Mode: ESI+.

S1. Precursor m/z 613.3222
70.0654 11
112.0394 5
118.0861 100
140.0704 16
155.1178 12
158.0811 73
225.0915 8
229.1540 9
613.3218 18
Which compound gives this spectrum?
Low-mass fragments fit 158.0811 C7H12NO3+, 155.1178 C8H15N2O+, 140.0704 C7H10NO2+, 118.0861 C5H12NO2+, 70.0654 C4H8N+. Ranked ion formulas (unconfirmed): C32H45N4O8+ (score 0.37, explains 83%). Observed at 2.5 min.

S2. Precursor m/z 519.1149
70.0654 7 C4H8N+
86.0964 6 C5H12N+
184.0036 10
194.0423 21 C7H9NNaO4+
201.0630 17 C9H10N2NaO2+
212.0534 6
247.0514 5
258.0846 5 C11H13N3NaO3+
270.0841 5 C12H13N3NaO3+
281.0747 5
297.0520 13
304.0721 73
315.0611 12
338.0954 7
387.1098 5
475.1257 100 C19H24N4NaO7S+ (CO2 lost)
476.1289 9
What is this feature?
C20H24N4NaO9S+; most likely C20H24N4O9S as [M+Na]+. No structure assigned. Another ion of the same compound would help confirm this. Observed at 2.7 min.

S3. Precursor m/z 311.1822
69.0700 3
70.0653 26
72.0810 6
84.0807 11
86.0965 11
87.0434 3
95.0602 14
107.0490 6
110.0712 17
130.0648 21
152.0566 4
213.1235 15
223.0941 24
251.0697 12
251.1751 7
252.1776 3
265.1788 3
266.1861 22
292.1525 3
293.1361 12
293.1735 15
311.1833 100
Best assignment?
Low-mass fragments fit 130.0648 C9H8N+, 110.0712 C5H8N3+, 107.0490 C7H7O+, 95.0602 C5H7N2+, 87.0434 C4H7O2+, 86.0965 C5H12N+, 84.0807 C5H10N+, 72.0810 C4H10N+, 70.0653 C4H8N+, 69.0700 C5H9+. Observed at 2.6 min.

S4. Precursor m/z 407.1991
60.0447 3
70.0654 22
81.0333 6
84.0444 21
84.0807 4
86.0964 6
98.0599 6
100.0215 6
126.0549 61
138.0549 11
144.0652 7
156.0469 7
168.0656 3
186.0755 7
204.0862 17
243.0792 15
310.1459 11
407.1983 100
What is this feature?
Low-mass fragments fit 144.0652 C6H10NO3+, 138.0549 C7H8NO2+, 126.0549 C6H8NO2+, 98.0599 C5H8NO+, 86.0964 C5H12N+, 84.0807 C5H10N+, 84.0444 C4H6NO+, 81.0333 C5H5O+, 70.0654 C4H8N+, 60.0447 C2H6NO+. Ranked ion formulas (unconfirmed): C21H31N2O4S+ (score 0.33, explains 86%). Observed at 2.6 min.

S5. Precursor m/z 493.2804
84.0808 10 C5H10N+
98.0964 21 C6H12N+
100.0756 13 C5H10NO+
112.1120 12 C7H14N+
113.0706 4 C5H9N2O+
119.0490 18 C8H7O+
120.0570 14 C8H8O+•
129.1384 8 C7H17N2+
155.1178 44 C8H15N2O+
169.1339 4 C9H17N2O+
212.1758 7 C11H22N3O+
214.1911 10 C11H24N3O+
229.2022 18 C11H25N4O+
251.0699 27 C16H11O3+
253.0851 5 C16H13O3+
265.0855 58 C17H13O3+
322.1440 8 C20H20NO3+
419.1958 5 C25H27N2O4+ (C3H10N2 lost)
450.2363 6
464.2534 9 C27H34N3O4+ (CH3N lost)
476.2553 4 C28H34N3O4+ (NH3 lost)
493.2807 100 precursor
What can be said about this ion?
Tentatively O=C1C2c3cc(ccc3OC2c2ccc(O)cc2)C2CC(O)=NCCCN1CCCCNCCCN2 or a related isomer (C28H36N4O4, [M+H]+). Likely class: 2-arylbenzofuran flavonoids. Observed at 2.7 min.
Ranked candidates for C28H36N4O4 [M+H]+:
0.35 O=C1C2c3cc(ccc3OC2c2ccc(O)cc2)C2CC(O)=NCCCN1CCCCNCCCN2
0.12 O=C1CC2NCCCNCCCCN(CCCN1)C(=O)C=Cc1ccc(O)c(c1)Oc1ccc2cc1
0.11 O=C1CC2NCCCNCCCCN(CCCN1)C(=O)C1c3c(cccc32)OC1c1ccc(O)cc1
0.06 O=C1CC2NCCCCNCCCN(CCCN1)C(=O)C1c3cc2ccc3OC1c1ccc(O)cc1
0.36 other

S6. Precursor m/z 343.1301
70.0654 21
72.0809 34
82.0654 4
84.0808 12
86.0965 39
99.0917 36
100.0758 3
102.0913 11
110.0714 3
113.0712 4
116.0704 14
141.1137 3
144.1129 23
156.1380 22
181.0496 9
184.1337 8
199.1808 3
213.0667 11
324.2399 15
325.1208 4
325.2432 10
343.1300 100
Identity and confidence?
Low-mass fragments fit 156.1380 C9H18NO+, 141.1137 C6H13N4+, 116.0704 C5H10NO2+, 113.0712 C5H9N2O+, 110.0714 C5H8N3+, 102.0913 C5H12NO+, 100.0758 C5H10NO+, 99.0917 C5H11N2+, 86.0965 C5H12N+, 84.0808 C5H10N+, 82.0654 C5H8N+, 72.0809 C4H10N+, 70.0654 C4H8N+. Observed at 2.5 min.

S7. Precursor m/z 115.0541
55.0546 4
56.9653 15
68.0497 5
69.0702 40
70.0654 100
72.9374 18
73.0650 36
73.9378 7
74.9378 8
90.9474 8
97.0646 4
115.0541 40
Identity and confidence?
No annotation. Observed at 2.6 min.

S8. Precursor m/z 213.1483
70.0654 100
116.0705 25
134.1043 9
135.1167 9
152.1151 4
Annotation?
Low-mass fragments fit 135.1167 C10H15+. Observed at 2.7 min.

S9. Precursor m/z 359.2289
70.0654 58 C4H8N+
84.0808 4 C5H10N+
86.0965 92 C5H12N+
87.0553 6 C3H7N2O+
116.0705 14 C5H10NO2+
120.0807 16 C8H10N+
130.0863 6 C6H12NO2+
132.1019 8 C6H14NO2+
138.0914 5 C8H12NO+
141.1023 14 C7H13N2O+
155.1178 23 C8H15N2O+
166.0859 5 C9H12NO2+
183.1127 26 C9H15N2O2+
200.1392 100 C9H18N3O2+
201.1231 10 C9H17N2O3+
201.1423 5
213.1233 23 C10H17N2O3+
217.1335 18 C13H17N2O+
228.1340 16 C10H18N3O3+
229.1551 11 C11H21N2O3+
245.1281 10 C14H17N2O2+
325.1750 5
Identity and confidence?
Tentatively Asn-Leu-Ile, CCC(C)C(NC(=O)C(CC(C)C)NC(=O)C(N)CC(N)=O)C(=O)O or a related isomer (C16H30N4O5, [M+H]+). Likely class: Polypeptides. Observed at 2.6 min.

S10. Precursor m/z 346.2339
74.0602 9 C3H8NO+
86.0964 27 C5H12N+
101.0709 16 C4H9N2O+
142.1226 4 C8H16NO+
143.1178 7 C7H15N2O+
187.1439 100 C9H19N2O2+
188.1475 4
215.1390 18 C10H19N2O3+
Identity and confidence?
Tentatively Thr-Leu-Ile, CCC(C)C(NC(=O)C(CC(C)C)NC(=O)C(N)C(C)O)C(=O)O or a related isomer (C16H31N3O5, [M+H]+). Likely class: Polypeptides. Observed at 2.7 min.
Ranked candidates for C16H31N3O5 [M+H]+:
0.13 Thr-Ile-Ile, CCC(C)C(NC(=O)C(NC(=O)C(N)C(C)O)C(C)CC)C(=O)O
0.07 Thr-Ile-Leu, CCC(C)C(NC(=O)C(N)C(C)O)C(=O)NC(CC(C)C)C(=O)O
0.05 Thr-Leu-Ile, CCC(C)C(NC(=O)C(CC(C)C)NC(=O)C(N)C(C)O)C(=O)O
0.75 other

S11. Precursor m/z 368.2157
70.0654 17 C4H8N+
72.0808 3 C4H10N+
84.0807 12 C5H10N+
86.0965 10 C5H12N+
110.0711 14 C5H8N3+
116.0704 3 C5H10NO2+
122.0706 3 C6H8N3+
123.0550 4 C6H7N2O+
136.0624 8 C7H8N2O+•
139.0499 10 C6H7N2O2+
142.0471 5 C4H9NNaO3+
154.0840 5 C6H13NNaO2+
162.0550 10 C9H8NO2+
188.0345 4
201.1233 3 C9H17N2O3+
211.1052 29 C8H16N2NaO3+
255.1312 32 C10H20N2NaO4+
314.2083 3 C15H28N3O4+ (CH3NaO lost)
324.1880 27
332.2230 5
350.2345 6
368.2141 100 precursor
Identity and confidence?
Tentative composition C16H31N3NaO5+. This scan alone may not settle the call. Observed at 2.7 min.

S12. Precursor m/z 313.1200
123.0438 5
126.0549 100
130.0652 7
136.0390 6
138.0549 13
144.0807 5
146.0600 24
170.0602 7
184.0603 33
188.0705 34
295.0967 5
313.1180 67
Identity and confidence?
Low-mass fragments fit 144.0807 C10H10N+, 138.0549 C7H8NO2+, 130.0652 C9H8N+, 126.0549 C6H8NO2+. Observed at 2.7 min.

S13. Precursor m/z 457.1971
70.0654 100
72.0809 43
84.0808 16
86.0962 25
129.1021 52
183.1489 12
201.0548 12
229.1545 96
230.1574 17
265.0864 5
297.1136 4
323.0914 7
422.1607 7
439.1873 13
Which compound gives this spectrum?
Neutral losses: H2O to 439.1873. Ranked ion formulas (unconfirmed): C24H29N2O7+ (score 0.63, explains 88%). Top candidate: [M+H]+ of C24H28N2O7. If C24H29N2O7+: assigned ions: 439.1873 C24H27N2O6+, 422.1607 C24H24NO6+, 323.0914 C19H15O5+, 265.0864 C17H13O3+, 229.1545 C11H21N2O3+, 201.0548 C12H9O3+, 183.1489 C10H19N2O+, 129.1021 C6H13N2O+, 86.0962 C5H12N+, 84.0808 C5H10N+, 72.0809 C4H10N+, 70.0654 C4H8N+. Observed at 2.5 min.

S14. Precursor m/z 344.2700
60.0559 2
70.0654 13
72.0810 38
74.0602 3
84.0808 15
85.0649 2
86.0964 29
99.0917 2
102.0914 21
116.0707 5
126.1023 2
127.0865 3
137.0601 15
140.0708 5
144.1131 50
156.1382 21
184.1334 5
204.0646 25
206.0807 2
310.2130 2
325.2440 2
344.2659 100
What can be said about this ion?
Low-mass fragments fit 156.1382 C9H18NO+, 144.1131 C6H14N3O+, 140.0708 C7H10NO2+, 137.0601 C8H9O2+, 127.0865 C6H11N2O+, 116.0707 C5H10NO2+, 102.0914 C5H12NO+, 86.0964 C5H12N+, 84.0808 C5H10N+, 74.0602 C3H8NO+, 72.0810 C4H10N+, 70.0654 C4H8N+. Observed at 2.5 min.

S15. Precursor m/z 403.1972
70.0654 100 C4H8N+
72.0810 6 C4H10N+
74.0603 11 C3H8NO+
84.0808 8 C5H10N+
86.0964 12 C5H12N+
116.0706 7 C5H10NO2+
129.0653 6 C5H9N2O2+
132.0806 10 C9H10N+
153.1021 5 C8H13N2O+
159.0914 14 C10H11N2+
170.0599 9 C11H8NO+
171.1129 32 C8H15N2O2+
187.0862 8 C11H11N2O+
188.0705 27 C11H10NO2+
199.1078 20 C9H15N2O3+
205.0982 13
217.1179 8 C9H17N2O4+
260.1394 11 C14H18N3O2+
288.1343 6 C15H18N3O3+
302.1495 41 C16H20N3O3+
403.1949 12 precursor
Identity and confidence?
Tentatively CC(O)C(N)C(=O)NC(Cc1c[nH]c2ccccc12)C(=O)N1CCCC1C(=O)O or a related isomer (C20H26N4O5, [M+H]+). Likely class: Carboxylic acids and derivatives. Observed at 2.6 min.
Ranked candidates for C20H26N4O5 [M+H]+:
0.35 CC(O)C(N)C(=O)NC(Cc1c[nH]c2ccccc12)C(=O)N1CCCC1C(=O)O
0.04 CC(O)C(N)C(=O)N1CCCC1C(=O)NC(Cc1c[nH]c2ccccc12)C(=O)O
0.61 other

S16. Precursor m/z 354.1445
130.0651 76 C9H8N+
134.0599 18 C8H8NO+
136.0758 9 C8H10NO+
150.0549 100 C8H8NO2+
152.0705 98 C8H10NO2+
158.0839 6
159.0918 21 C10H11N2+
163.0865 49 C9H11N2O+
175.0865 6 C10H11N2O+
181.0971 17 C9H13N2O2+
188.0710 7 C11H10NO2+
207.0766 24 C10H11N2O3+
225.0869 65 C10H13N2O4+
249.1017 19 C16H13N2O+
263.1173 10 C17H15N2O+ (C2H5NO3 lost)
267.1127 21 C16H15N2O2+ (C3H5NO2 lost)
275.1174 43 C18H15N2O+ (CH5NO3 lost)
281.1281 66 C17H17N2O2+ (C2H3NO2 lost)
292.1441 31 C18H18N3O+ (CH2O3 lost)
293.1270 29
310.1540 35 C18H20N3O2+ (CO2 lost)
354.1450 24 precursor
Best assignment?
C19H20N3O4+; most likely C19H19N3O4 as [M+H]+. No structure assigned. Observed at 2.5 min.
Ranked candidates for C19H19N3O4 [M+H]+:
0.46 Cc1ncc(CO)c(C2NC(C(=O)O)Cc3c2[nH]c2ccccc32)c1O
0.09 Cc1ncc(CO)c(C=NC(Cc2c[nH]c3ccccc23)C(=O)O)c1O
0.03 O=C(O)C1=CC(=CC=NC(Cc2c[nH]c3ccccc23)C(=O)O)CCN1
0.42 other

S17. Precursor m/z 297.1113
70.0653 4
84.0809 4
100.0756 20
123.0439 77 C7H7O2+
124.0471 4
137.0597 7 C8H9O2+
145.0647 16 C10H9O+
149.0597 33 C9H9O2+
159.0802 4 C11H11O+
161.0597 18 C10H9O2+
187.0752 38 C12H11O2+
188.0780 3
209.0959 5 C15H13O+ (C3H4O3 lost)
213.0905 4 C14H13O2+ (C4H4O2 lost)
227.1062 8 C15H15O2+ (C3H2O2 lost)
237.0914 8 C16H13O2+ (C2H4O2 lost)
251.1061 9 C17H15O2+ (CH2O2 lost)
255.1009 7 C16H15O3+ (C2H2O lost)
261.0905 4 C18H13O2+ (2 H2O lost)
279.1013 68 C18H15O3+ (H2O lost)
280.1039 8
297.1115 100 precursor
Which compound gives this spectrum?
C18H17O4+; most likely C18H16O4 as [M+H]+. No structure assigned. Observed at 2.7 min.
Ranked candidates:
0.30 Oc1cc(O)cc(C=CC=CC=Cc2cc(O)cc(O)c2)c1 as [M+H]+
0.04 4'-Hydroxyenterolactone, O=C1OCC(Cc2ccc(O)c(O)c2)C1Cc1cccc(O)c1 as [M+H-H2O]+
0.66 other

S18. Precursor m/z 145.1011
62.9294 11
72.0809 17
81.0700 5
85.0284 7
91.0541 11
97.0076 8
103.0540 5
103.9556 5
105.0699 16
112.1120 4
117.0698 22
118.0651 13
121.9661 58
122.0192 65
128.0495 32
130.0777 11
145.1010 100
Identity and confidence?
Tentative composition C11H13+. Observed at 2.6 min.

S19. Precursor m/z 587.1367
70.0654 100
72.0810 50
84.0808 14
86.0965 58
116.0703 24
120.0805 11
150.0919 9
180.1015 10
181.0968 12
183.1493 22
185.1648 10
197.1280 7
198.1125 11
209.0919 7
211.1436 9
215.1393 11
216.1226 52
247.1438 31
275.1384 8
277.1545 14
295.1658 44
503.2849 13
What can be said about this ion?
Low-mass fragments fit 150.0919 C9H12NO+, 120.0805 C8H10N+, 116.0703 C5H10NO2+, 86.0965 C5H12N+, 84.0808 C5H10N+, 72.0810 C4H10N+, 70.0654 C4H8N+. Observed at 2.7 min.

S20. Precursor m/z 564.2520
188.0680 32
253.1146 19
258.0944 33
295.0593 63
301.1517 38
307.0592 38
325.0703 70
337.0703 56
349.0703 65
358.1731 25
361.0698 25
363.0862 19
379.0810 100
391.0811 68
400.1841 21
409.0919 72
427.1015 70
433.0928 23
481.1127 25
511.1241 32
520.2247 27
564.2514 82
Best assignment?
Ion formula C25H39N3NaO10+; adduct and structure open. Another ion of the same compound would help confirm this. Observed at 2.7 min.

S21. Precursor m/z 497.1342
70.0653 31 C4H8N+
72.0810 15 C4H10N+
76.0217 100 C2H6NS+
84.0444 11 C4H6NO+
84.0809 11 C5H10N+
100.0757 13 C5H10NO+
110.0713 11 C5H8N3+
112.1119 14 C7H14N+
130.0498 94 C5H8NO3+
142.0319 8 C6H8NOS+
148.0391 53 C8H6NO2+
155.1179 10 C8H15N2O+
162.0215 18 C5H8NO3S+
170.0268 9 C7H8NO2S+
172.0603 39 C7H10NO4+
179.0489 21
187.1078 23 C8H15N2O3+
189.0326 40
229.0647 17
247.0745 32
275.0693 78
467.2731 8
Which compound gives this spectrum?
C20H25N4O9S+; most likely C20H24N4O9S as [M+H]+. No structure assigned. Observed at 2.7 min.
Ranked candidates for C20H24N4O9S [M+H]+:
0.17 CC(=O)NC(CCC(=O)NC(CSC(=O)c1ccccc1NC=O)C(=O)NCC(=O)O)C(=O)O (in silico)
0.83 other

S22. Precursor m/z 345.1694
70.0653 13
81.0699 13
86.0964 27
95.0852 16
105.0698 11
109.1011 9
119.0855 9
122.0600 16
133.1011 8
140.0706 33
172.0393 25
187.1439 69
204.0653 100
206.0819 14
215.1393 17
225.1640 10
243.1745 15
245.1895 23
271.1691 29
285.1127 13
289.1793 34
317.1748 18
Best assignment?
Neutral losses: CO to 317.1748, C2H2O3 to 271.1691. Low-mass fragments fit 140.0706 C7H10NO2+, 133.1011 C10H13+, 122.0600 C7H8NO+, 119.0855 C9H11+, 109.1011 C8H13+, 105.0698 C8H9+, 95.0852 C7H11+, 86.0964 C5H12N+, 81.0699 C6H9+, 70.0653 C4H8N+. Observed at 2.6 min.

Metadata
Species: Homo sapiens
Acquired on: Q Exactive
Preparation in this study: Fecal samples resuspended in 5 or 50 percent ACN or MeOH; Q Exactive LC-MS/MS.
Material: feces
Extract: 5% methanol
Study: Fecal characterization test dataset
